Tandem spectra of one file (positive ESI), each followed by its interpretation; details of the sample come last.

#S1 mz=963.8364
30-100%	577.5064 578.5096 605.5377 [C37H74NaO4+] 662.6119 663.6161 [C41H84NaO4+] 664.6213 665.6317 666.6343 689.6310 [C43H86NaO4+] 690.6345 963.8295 [precursor]
10-30%	81.0695 [C6H9+] 83.0852 [C6H11+] 95.0851 [C7H11+] 97.1008 [C7H13+] 109.1007 [C8H13+] 576.5034 604.5348 606.5409 623.4963 [C39H68NaO4+] 661.6058 688.6275
0-10%	85.1009 [C6H13+] 96.0885 110.1040 111.1164 [C8H15+] 121.1005 [C9H13+] 123.1161 [C9H15+] 124.1193 135.1163 [C10H15+] 137.1318 [C10H17+] 266.2544 575.5005 603.5330 681.5754 683.5911
Tentative composition C61H112NaO6+. Likely class: Glycerolipids. Estimated probability 0.87. The spectrum may be mixed. RT = 16.0 min CE 27.

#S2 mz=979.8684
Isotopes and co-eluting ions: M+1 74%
30-100%	979.8599 [precursor]
0-10%	81.0693 [C6H9+] 95.0850 [C7H11+] 97.1006 [C7H13+] 108.8714 108.8761 109.1006 [C8H13+] 149.1313 [C11H17+] 153.0896 175.8506 405.8381 406.2466 431.4702 523.5599 575.5013 597.4818 [C37H66NaO4+] 603.5291 606.7200 611.4963 [C38H68NaO4+] 625.5131 [C39H70NaO4+] 673.6061 675.6261 677.6394 695.5948 [C44H80NaO4+] 697.6049 699.6212 701.6395 709.6067 [C45H82NaO4+] 723.6219 [C46H84NaO4+] 911.7973 [C57H108NaO6+ (loss of C5H8)]
Ion C62H116NaO6+, likely [M+Na]+ of C62H116O6; structure open. Estimated probability 0.84. RT = 16.2 min CE 27.

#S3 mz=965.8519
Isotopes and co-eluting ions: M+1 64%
30-100%	965.8440 [precursor]
0-10%	81.0695 [C6H9+] 95.0851 [C7H11+] 109.1006 [C8H13+] 575.5006 597.4815 [C37H66NaO4+] 603.5305 625.5122 [C39H70NaO4+] 661.6082 663.6245 681.5728 [C43H78NaO4+] 683.5903 685.6060 687.6251 709.6054 [C45H82NaO4+]
Tentative composition C61H114NaO6+. RT = 16.1 min CE 27.

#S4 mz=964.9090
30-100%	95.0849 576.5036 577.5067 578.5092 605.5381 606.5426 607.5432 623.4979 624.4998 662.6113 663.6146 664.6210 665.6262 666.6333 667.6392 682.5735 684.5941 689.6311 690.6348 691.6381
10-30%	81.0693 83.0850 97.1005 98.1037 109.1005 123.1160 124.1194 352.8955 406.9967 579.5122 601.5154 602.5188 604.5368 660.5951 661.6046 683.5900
Tentative composition C61H120NO6+. What was isolated is the M+2 isotope of that ion. Estimated probability 0.70. The spectrum may be mixed. RT = 16.0 min CE 27.

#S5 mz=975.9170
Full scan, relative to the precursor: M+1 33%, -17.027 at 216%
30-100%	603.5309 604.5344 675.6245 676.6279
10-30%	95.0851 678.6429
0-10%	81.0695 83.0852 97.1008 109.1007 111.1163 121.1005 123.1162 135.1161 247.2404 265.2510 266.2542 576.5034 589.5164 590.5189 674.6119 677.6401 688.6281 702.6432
Ion formula C62H120NO6+; adduct and structure open. What was isolated is the M+1 isotope of that ion. Estimated probability 0.96. RT = 16.1 min CE 27.

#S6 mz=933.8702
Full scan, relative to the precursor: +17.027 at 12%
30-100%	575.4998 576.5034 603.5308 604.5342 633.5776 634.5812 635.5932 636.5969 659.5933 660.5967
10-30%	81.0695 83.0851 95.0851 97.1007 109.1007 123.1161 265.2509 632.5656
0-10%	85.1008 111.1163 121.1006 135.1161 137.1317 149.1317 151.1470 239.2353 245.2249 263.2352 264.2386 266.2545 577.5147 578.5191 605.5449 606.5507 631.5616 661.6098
Ion formula C59H114NO6+; adduct and structure open. What was isolated is the M+1 isotope of that ion. Estimated probability 0.97. RT = 16.1 min CE 27.

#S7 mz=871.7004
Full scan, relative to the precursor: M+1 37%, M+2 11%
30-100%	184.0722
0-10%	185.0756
[M+H]+ of PC 42:2, C50H96NO8P. What was isolated is the M+1 isotope of that ion. Estimated probability 0.91. RT = 16.1 min CE 27.

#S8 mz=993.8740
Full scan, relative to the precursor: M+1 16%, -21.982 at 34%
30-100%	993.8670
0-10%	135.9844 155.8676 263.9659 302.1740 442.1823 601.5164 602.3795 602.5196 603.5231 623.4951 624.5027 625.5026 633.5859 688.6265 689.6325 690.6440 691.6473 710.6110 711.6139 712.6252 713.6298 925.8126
Tentative composition C63H116NaO6+. RT = 16.0 min CE 27.

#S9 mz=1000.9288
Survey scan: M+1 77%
30-100%	601.5154 [C39H69O4+] 701.6400 [C46H85O4+] 703.6555 [C46H87O4+]
10-30%	95.0851 [C7H11+]
0-10%	81.0695 [C6H9+] 83.0852 [C6H11+] 97.1008 [C7H13+] 109.1007 [C8H13+] 111.1164 [C8H15+] 121.1005 [C9H13+] 123.1162 [C9H15+] 135.1160 [C10H15+] 137.1319 245.2247 263.2351 [C18H31O+] 265.2510 [C18H33O+] 319.2620 339.2865 439.4111 [C28H55O3+] 629.5457 [C41H73O4+] 673.6072 [C44H81O4+]
Tentative composition C64H122NO6+. RT = 16.2 min CE 27.

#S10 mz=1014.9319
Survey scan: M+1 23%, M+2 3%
30-100%	600.5035 601.5065 658.5814 [C42H76NO4+] 659.5855 716.6586 [C46H86NO4+] 717.6623
10-30%	81.0696 [C6H9+] 95.0851 [C7H11+] 109.1005 [C8H13+] 123.1159 [C9H15+] 599.4976 657.5768 [C43H77O4+] 715.6562 [C47H87O4+]
0-10%	79.0538 [C6H7+] 83.0851 [C6H11+] 85.1006 [C6H13+] 93.0694 97.1005 [C7H13+] 107.0849 [C8H11+] 111.1161 121.1003 [C9H13+] 133.1002 135.1157 [C10H15+] 137.1314 [C10H17+] 140.9311 149.1319 163.1475 [C12H19+] 245.2248 261.2181 263.2348 [C18H31O+] 264.2385 321.3130 322.3168 454.4320 603.5267 719.6772
Ion formula C65H124NO6+; adduct and structure open. Likely class: Glycerolipids. A better scan would help confirm this. Estimated probability 0.96. RT = 16.0 min CE 27.

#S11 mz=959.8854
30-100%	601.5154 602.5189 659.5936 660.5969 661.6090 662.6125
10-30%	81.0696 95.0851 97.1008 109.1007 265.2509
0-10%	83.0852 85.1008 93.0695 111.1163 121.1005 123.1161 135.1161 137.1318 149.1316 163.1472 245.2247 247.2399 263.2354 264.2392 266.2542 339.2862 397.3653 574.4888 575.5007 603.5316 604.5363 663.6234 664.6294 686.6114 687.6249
Ion formula C61H116NO6+; adduct and structure open. What was isolated is the M+1 isotope of that ion. Estimated probability 0.98. RT = 16.1 min CE 27.

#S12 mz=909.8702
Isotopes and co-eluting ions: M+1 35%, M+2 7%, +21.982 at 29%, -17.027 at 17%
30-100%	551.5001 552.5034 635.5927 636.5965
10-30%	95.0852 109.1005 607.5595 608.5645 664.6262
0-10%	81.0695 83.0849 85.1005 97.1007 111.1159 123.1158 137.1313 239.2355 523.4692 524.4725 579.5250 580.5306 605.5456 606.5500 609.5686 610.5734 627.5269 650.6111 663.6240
Ion formula C57H114NO6+; adduct and structure open. What was isolated is the M+1 isotope of that ion. Estimated probability 0.93. RT = 16.2 min CE 27.

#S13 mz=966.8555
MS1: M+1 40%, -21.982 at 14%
30-100%	966.8478 [precursor]
0-10%	95.0850 [C7H11+] 109.1005 [C8H13+] 265.2510 575.4994 576.5024 597.4822 [C37H66NaO4+] 598.4850 603.5317 604.5353 [C40H71NNaO+] 625.5127 [C39H70NaO4+] 626.5162 661.6113 662.6130 [C44H81NNaO+] 664.6285 682.5794 683.5894 684.5944 685.6071 686.6104 688.6259 709.6091 [C45H82NaO4+] 710.6091 [C44H81NNaO4+]
Tentative composition C60H113NNaO6+. Another ion of the same compound would help confirm this. Estimated probability 0.86. RT = 16.0 min CE 27.

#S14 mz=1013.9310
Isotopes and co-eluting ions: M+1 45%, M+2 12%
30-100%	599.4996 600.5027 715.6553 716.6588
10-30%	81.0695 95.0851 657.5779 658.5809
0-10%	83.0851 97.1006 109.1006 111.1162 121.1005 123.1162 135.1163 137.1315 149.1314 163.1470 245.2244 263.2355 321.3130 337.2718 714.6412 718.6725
Ion formula C65H122NO6+; adduct and structure open. What was isolated is the M+1 isotope of that ion. Estimated probability 0.96. RT = 16.1 min CE 27.

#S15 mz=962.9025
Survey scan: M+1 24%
30-100%	576.5035 577.5068 604.5347 605.5378 662.6127 663.6169 664.6283 [C42H82NO4+] 665.6315 688.6282 689.6317
10-30%	81.0695 [C6H9+] 83.0852 [C6H11+] 95.0852 [C7H11+] 97.1008 [C7H13+] 109.1007 [C8H13+] 123.1162 [C9H15+] 575.5002 603.5312 660.5978 661.6057 [C43H81O4+]
0-10%	85.1008 [C6H13+] 96.0885 110.1040 111.1164 [C8H15+] 121.1006 [C9H13+] 124.1195 135.1162 [C10H15+] 137.1318 [C10H17+] 149.1317 [C11H17+] 151.1474 [C11H19+] 239.2355 [C16H31O+] 263.2354 [C18H31O+] 264.2388 265.2516 [C18H33O+] 266.2542 687.6247
Tentative composition C61H120NO6+. A better scan would help confirm this. Estimated probability 0.74. RT = 16.1 min CE 27.

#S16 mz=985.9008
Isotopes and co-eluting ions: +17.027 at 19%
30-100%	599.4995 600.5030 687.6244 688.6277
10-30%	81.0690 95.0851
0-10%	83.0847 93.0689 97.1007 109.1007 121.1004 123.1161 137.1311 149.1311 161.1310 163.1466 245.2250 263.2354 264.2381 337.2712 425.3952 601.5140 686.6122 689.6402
Ion formula C63H118NO6+; adduct and structure open. What was isolated is the M+1 isotope of that ion. Estimated probability 0.97. RT = 16.1 min CE 27.

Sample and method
Species: Helicoverpa armigera
Mass spectrometer: Thermo Fusion Tribrid Orbitrap
Study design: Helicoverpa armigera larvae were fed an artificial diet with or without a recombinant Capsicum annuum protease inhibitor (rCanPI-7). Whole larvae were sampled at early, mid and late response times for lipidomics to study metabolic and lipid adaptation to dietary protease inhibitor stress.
Method: positive mode
Medium: artificial diet
Time: mid response (12-24 h)
Material: whole larvae
Treatment: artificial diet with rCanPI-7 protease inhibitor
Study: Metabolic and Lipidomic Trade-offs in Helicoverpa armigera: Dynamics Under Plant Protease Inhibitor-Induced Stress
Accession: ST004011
